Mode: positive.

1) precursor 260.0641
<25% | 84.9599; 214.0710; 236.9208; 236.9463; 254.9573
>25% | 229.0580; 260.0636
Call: Best ion formula, uncertain: C10H9F3N3O2+. Retention time: 4.7 min.

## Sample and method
Acquired on: Q Exactive Plus
Preparation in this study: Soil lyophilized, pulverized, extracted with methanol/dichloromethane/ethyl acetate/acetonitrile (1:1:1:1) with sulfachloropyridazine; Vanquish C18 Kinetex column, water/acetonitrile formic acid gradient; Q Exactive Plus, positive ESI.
State: MO
Material: backyard soil
Setting: city: Blue Springs
Method: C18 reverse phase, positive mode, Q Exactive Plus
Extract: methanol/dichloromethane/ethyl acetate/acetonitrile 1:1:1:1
Project: Universtiy of Oklahoma USA soils 2019
Keywords: soil, citizen science
MassIVE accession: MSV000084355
